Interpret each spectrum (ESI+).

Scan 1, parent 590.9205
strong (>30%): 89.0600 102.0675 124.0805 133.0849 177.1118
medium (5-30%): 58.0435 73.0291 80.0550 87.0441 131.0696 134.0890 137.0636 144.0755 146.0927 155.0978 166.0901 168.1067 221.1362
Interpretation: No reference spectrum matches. Formula: undetermined. Fragments with one fitting formula: 144.0755 C5H10N3O2+, 131.0696 C6H11O3+, 87.0441 C4H7O2+. Observed at 5.0 min.

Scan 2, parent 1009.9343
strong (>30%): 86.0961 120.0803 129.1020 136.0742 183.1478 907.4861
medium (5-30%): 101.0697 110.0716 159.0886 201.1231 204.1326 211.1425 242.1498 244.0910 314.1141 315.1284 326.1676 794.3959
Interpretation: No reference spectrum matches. Formula: undetermined. Fragments with one fitting formula: 129.1020 C6H13N2O+, 120.0803 C8H10N+, 86.0961 C5H12N+. Often a marker: 120.0803 (phenylalanine immonium), 86.0961 (leucine or isoleucine immonium); isomers are possible. Observed at 5.2 min.

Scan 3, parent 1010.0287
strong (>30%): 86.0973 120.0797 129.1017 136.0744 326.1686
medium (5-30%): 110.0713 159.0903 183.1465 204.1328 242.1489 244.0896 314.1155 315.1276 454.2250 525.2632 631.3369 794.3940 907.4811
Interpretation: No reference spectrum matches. Formula: undetermined. Fragments with one fitting formula: 159.0903 C10H11N2+, 129.1017 C6H13N2O+, 120.0797 C8H10N+. Often a marker: 159.0903 (tryptophan immonium), 120.0797 (phenylalanine immonium); isomers are possible. Observed at 5.1 min.

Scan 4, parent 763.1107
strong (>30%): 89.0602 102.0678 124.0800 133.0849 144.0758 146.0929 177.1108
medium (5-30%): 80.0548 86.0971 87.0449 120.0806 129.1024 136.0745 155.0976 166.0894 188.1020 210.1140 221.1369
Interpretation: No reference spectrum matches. Formula: undetermined. Fragments with one fitting formula: 144.0758 C5H10N3O2+, 120.0806 C8H10N+. Observed at 5.0 min.

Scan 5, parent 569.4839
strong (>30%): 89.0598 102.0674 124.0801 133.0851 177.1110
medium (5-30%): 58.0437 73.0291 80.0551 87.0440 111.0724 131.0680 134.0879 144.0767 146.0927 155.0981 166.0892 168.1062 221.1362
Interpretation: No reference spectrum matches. Formula: undetermined. Fragments with one fitting formula: 133.0851 C6H13O3+, 89.0598 C4H9O2+, 87.0440 C4H7O2+. Often a marker: 133.0851 (polyethylene glycol unit), 89.0598 (polyethylene glycol unit); isomers are possible. Observed at 4.9 min.

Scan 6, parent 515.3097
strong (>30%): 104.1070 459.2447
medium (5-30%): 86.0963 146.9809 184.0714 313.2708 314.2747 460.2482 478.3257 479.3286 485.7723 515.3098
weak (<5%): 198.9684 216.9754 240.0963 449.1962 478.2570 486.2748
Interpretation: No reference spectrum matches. Formula: undetermined. Fragments with one fitting formula: 104.1070 C5H14NO+, 86.0963 C5H12N+. Often a marker: 104.1070 (choline); isomers are possible. Observed at 6.2 min.

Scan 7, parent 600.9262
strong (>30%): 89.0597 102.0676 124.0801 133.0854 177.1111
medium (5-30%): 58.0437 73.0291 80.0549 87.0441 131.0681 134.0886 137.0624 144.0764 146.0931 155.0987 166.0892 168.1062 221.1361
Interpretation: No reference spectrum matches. Formula: undetermined. Fragments with one fitting formula: 133.0854 C6H13O3+, 89.0597 C4H9O2+, 87.0441 C4H7O2+. Often a marker: 133.0854 (polyethylene glycol unit), 89.0597 (polyethylene glycol unit); isomers are possible. Observed at 4.9 min.

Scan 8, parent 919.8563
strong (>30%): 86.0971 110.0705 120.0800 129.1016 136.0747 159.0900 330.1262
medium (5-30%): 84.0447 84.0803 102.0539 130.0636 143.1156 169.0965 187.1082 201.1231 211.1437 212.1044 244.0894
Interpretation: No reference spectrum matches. Formula: undetermined. Fragments with one fitting formula: 169.0965 C8H13N2O2+, 129.1016 C6H13N2O+, 120.0800 C8H10N+, 110.0705 C5H8N3+, 102.0539 C4H8NO2+, 84.0803 C5H10N+. Often a marker: 120.0800 (phenylalanine immonium), 110.0705 (histidine immonium), 84.0803 (lysine or pipecolate immonium); isomers are possible. Observed at 5.1 min.

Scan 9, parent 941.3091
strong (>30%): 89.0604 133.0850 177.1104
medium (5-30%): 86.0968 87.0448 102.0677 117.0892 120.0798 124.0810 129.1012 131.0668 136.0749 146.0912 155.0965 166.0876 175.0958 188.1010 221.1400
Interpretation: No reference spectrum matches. Formula: undetermined. Fragments with one fitting formula: 146.0912 C5H12N3O2+, 136.0749 C8H10NO+, 133.0850 C6H13O3+, 120.0798 C8H10N+. Often a marker: 136.0749 (tyrosine immonium), 133.0850 (polyethylene glycol unit), 120.0798 (phenylalanine immonium); isomers are possible. Observed at 4.9 min.

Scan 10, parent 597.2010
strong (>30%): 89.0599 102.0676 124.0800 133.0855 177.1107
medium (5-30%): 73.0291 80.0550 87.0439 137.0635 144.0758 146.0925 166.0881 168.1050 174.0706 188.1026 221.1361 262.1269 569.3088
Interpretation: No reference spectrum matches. Formula: undetermined. Fragments with one fitting formula: 144.0758 C5H10N3O2+, 133.0855 C6H13O3+, 89.0599 C4H9O2+, 87.0439 C4H7O2+. Often a marker: 133.0855 (polyethylene glycol unit), 89.0599 (polyethylene glycol unit); isomers are possible. Observed at 5.0 min.

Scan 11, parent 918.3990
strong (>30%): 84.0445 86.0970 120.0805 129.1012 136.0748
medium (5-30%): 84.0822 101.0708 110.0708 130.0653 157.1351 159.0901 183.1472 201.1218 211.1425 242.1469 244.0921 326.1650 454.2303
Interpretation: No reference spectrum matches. Formula: undetermined. Fragments with one fitting formula: 136.0748 C8H10NO+, 120.0805 C8H10N+, 110.0708 C5H8N3+, 101.0708 C4H9N2O+, 84.0445 C4H6NO+. Often a marker: 136.0748 (tyrosine immonium), 120.0805 (phenylalanine immonium), 110.0708 (histidine immonium); isomers are possible. Observed at 5.2 min.

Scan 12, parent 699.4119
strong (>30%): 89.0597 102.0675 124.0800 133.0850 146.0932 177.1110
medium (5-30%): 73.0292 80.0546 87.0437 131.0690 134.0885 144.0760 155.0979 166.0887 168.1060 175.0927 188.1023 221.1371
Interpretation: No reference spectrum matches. Formula: undetermined. Fragments with one fitting formula: 144.0760 C5H10N3O2+, 133.0850 C6H13O3+, 89.0597 C4H9O2+, 87.0437 C4H7O2+. Often a marker: 133.0850 (polyethylene glycol unit), 89.0597 (polyethylene glycol unit); isomers are possible. Observed at 4.9 min.

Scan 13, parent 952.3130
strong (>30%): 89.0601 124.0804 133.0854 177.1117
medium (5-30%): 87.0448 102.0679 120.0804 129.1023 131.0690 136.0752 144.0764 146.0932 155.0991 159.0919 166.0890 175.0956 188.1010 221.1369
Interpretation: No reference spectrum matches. Formula: undetermined. Fragments with one fitting formula: 136.0752 C8H10NO+, 133.0854 C6H13O3+, 129.1023 C6H13N2O+, 120.0804 C8H10N+. Often a marker: 133.0854 (polyethylene glycol unit), 120.0804 (phenylalanine immonium); isomers are possible. Observed at 4.9 min.

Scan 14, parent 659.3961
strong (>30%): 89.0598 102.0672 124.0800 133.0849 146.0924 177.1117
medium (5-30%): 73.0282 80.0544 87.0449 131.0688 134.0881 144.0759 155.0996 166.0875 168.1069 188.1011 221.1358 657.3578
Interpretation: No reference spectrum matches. Formula: undetermined. Fragments with one fitting formula: 144.0759 C5H10N3O2+, 89.0598 C4H9O2+, 73.0282 C3H5O2+. Often a marker: 89.0598 (polyethylene glycol unit); isomers are possible. Observed at 5.2 min.

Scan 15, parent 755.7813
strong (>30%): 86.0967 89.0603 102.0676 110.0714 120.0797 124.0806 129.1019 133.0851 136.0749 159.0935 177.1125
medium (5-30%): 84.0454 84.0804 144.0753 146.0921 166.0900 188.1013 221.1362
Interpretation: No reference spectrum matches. Formula: undetermined. Fragments with one fitting formula: 136.0749 C8H10NO+, 133.0851 C6H13O3+, 129.1019 C6H13N2O+, 120.0797 C8H10N+, 84.0804 C5H10N+. Often a marker: 136.0749 (tyrosine immonium), 133.0851 (polyethylene glycol unit), 120.0797 (phenylalanine immonium); isomers are possible. Observed at 5.0 min.

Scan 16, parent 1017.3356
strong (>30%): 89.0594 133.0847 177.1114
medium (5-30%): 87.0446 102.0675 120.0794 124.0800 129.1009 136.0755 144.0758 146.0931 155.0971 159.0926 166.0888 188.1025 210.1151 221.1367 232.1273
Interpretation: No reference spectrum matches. Formula: undetermined. Fragments with one fitting formula: 144.0758 C5H10N3O2+, 136.0755 C8H10NO+, 89.0594 C4H9O2+. Often a marker: 89.0594 (polyethylene glycol unit); isomers are possible. Observed at 4.9 min.

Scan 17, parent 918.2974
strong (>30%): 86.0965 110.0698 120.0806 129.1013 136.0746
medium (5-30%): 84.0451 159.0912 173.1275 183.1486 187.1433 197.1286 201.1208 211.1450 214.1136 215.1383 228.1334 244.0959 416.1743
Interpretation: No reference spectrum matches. Formula: undetermined. Fragments with one fitting formula: 173.1275 C8H17N2O2+, 159.0912 C10H11N2+, 120.0806 C8H10N+, 86.0965 C5H12N+. Often a marker: 159.0912 (tryptophan immonium), 120.0806 (phenylalanine immonium), 86.0965 (leucine or isoleucine immonium); isomers are possible. Observed at 5.2 min.

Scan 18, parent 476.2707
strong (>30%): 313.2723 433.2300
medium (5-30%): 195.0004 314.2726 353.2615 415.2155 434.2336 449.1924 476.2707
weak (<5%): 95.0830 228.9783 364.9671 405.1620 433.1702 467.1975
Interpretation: A weak lead: LPE 16:0, C21H44NO7P, [M+Na]+. This ion alone may not settle the call. Observed at 6.1 min.
Fragment ions: 476.2707 C21H44NNaO7P+ precursor | 433.2300 C19H39NaO7P+ (C2H5N lost) | 313.2723 C19H37O3+ (C2H7NNaO4P lost)

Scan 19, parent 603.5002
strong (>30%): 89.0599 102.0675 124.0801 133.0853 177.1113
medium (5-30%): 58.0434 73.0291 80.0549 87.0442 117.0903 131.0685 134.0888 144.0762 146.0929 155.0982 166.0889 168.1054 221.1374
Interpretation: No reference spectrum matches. Formula: undetermined. Fragments with one fitting formula: 144.0762 C5H10N3O2+, 133.0853 C6H13O3+, 117.0903 C6H13O2+, 89.0599 C4H9O2+, 87.0442 C4H7O2+. Often a marker: 133.0853 (polyethylene glycol unit), 89.0599 (polyethylene glycol unit); isomers are possible. Observed at 4.9 min.

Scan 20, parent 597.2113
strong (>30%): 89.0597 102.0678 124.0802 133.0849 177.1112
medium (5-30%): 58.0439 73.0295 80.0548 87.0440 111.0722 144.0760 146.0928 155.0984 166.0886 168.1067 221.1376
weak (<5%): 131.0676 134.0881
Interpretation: Best ion formula, uncertain: C28H37O14+. The call may need more than this one scan. Observed at 4.9 min.
Fragment ions: 221.1376 C10H21O5+ | 177.1112 C8H17O4+ | 133.0849 C6H13O3+ | 89.0597 C4H9O2+ | 87.0440 C4H7O2+

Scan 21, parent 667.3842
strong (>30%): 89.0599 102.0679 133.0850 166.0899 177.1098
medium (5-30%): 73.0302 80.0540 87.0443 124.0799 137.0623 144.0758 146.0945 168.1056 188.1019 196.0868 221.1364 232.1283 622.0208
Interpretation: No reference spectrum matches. Formula: undetermined. Fragments with one fitting formula: 144.0758 C5H10N3O2+, 133.0850 C6H13O3+, 89.0599 C4H9O2+, 87.0443 C4H7O2+. Often a marker: 133.0850 (polyethylene glycol unit), 89.0599 (polyethylene glycol unit); isomers are possible. Observed at 5.1 min.

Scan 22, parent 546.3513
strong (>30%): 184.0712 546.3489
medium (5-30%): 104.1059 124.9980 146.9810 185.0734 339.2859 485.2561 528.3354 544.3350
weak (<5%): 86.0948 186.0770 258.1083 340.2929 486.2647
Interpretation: C28H53NO7P+; most likely C28H52NO7P as [M+H]+. No structure assigned. A better scan would help confirm this. Observed at 6.2 min.
Fragment ions: 546.3489 C28H53NO7P+ precursor | 184.0712 C9H12O4+• | 104.1059 C5H14NO+

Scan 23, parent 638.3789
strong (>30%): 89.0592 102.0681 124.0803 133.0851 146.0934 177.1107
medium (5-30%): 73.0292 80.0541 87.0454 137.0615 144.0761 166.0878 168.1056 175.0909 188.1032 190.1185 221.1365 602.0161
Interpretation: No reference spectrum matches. Formula: undetermined. Fragments with one fitting formula: 144.0761 C5H10N3O2+, 133.0851 C6H13O3+, 89.0592 C4H9O2+. Often a marker: 133.0851 (polyethylene glycol unit), 89.0592 (polyethylene glycol unit); isomers are possible. Observed at 5.0 min.

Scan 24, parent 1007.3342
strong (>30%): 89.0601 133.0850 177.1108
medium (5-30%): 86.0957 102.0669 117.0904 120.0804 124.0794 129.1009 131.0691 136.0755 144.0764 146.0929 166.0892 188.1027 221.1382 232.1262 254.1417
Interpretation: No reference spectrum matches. Formula: undetermined. Fragments with one fitting formula: 136.0755 C8H10NO+, 133.0850 C6H13O3+, 120.0804 C8H10N+, 117.0904 C6H13O2+, 86.0957 C5H12N+. Often a marker: 133.0850 (polyethylene glycol unit); isomers are possible. Observed at 4.9 min.

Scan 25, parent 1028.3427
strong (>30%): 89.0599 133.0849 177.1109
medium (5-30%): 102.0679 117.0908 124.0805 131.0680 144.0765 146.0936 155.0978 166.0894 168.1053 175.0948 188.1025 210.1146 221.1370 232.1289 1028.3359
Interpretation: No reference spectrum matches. Formula: undetermined. Fragments with one fitting formula: 117.0908 C6H13O2+, 89.0599 C4H9O2+. Often a marker: 89.0599 (polyethylene glycol unit); isomers are possible. Observed at 4.9 min.

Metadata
Organism: Homo sapiens
MS platform: impact
Run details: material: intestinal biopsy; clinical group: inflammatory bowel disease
